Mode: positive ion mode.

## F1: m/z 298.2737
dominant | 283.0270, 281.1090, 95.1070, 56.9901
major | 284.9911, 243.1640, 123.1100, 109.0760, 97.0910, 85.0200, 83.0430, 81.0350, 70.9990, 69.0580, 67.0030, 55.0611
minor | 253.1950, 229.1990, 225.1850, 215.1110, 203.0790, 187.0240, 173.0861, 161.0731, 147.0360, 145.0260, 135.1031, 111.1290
Tentative composition C18H36NO2+. Some main peaks are unassigned, so the spectrum may be mixed. It comes off at 1067 s.

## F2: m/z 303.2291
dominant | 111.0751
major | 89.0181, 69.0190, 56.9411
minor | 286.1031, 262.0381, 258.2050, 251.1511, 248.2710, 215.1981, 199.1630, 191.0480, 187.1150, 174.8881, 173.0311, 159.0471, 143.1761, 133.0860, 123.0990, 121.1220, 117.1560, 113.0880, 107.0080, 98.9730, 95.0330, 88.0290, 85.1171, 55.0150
Tentative composition C18H32NaO2+. This ion alone may not settle the call. Some main peaks are unassigned, so the spectrum may be mixed. It comes off at 1067 s.

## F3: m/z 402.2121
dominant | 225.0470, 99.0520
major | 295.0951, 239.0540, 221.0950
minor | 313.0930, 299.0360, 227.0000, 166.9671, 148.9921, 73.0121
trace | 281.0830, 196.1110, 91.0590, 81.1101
Reads as siloxane background ion. This scan alone may not settle the call. It comes off at 1067 s.

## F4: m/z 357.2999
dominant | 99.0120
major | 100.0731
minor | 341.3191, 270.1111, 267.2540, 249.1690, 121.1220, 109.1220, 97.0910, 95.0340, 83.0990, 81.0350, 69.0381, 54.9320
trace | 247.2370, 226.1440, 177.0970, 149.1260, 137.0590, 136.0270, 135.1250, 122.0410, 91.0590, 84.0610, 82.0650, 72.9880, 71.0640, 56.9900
Composition C21H41O4+; not identified further. This scan alone may not settle the call. Some main peaks are unassigned, so the spectrum may be mixed. It comes off at 1067 s.

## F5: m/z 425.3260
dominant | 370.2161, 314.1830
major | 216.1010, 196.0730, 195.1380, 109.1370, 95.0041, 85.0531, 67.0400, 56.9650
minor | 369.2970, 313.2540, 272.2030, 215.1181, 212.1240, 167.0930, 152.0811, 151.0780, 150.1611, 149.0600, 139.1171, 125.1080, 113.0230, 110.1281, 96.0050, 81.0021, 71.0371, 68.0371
Composition C25H45O5+; not identified further. This scan alone may not settle the call. Some main peaks are unassigned, so the spectrum may be mixed. It comes off at 1067 s.

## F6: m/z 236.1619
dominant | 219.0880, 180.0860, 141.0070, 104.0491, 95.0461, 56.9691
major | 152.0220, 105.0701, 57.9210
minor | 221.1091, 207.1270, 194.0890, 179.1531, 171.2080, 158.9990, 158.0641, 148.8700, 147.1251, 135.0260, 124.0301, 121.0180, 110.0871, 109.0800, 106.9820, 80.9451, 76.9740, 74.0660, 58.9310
No annotation. It comes off at 1066 s.

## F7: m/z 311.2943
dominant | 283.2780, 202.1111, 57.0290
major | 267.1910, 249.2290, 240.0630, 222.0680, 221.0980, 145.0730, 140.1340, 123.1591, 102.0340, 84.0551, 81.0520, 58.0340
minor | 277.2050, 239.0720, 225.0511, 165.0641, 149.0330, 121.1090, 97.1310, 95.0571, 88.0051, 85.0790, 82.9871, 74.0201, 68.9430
Tentative composition C20H39O2+. Some main peaks are unassigned, so the spectrum may be mixed. It comes off at 1067 s.

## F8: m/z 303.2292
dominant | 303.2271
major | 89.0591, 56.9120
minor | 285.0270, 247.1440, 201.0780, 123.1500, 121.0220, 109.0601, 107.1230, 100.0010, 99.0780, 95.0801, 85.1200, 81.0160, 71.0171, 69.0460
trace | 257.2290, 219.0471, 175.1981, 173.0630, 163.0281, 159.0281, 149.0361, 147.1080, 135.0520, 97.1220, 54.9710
Tentative composition C18H32NaO2+. This ion alone may not settle the call. It comes off at 1066 s.

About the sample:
Sample origin: Homo sapiens
Mass spectrometer: Orbitrap Eclipse
Study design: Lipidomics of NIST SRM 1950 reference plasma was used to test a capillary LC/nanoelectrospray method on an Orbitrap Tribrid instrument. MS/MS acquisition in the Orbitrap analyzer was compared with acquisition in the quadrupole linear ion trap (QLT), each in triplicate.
Method: MS/MS in quadrupole linear ion trap
Material: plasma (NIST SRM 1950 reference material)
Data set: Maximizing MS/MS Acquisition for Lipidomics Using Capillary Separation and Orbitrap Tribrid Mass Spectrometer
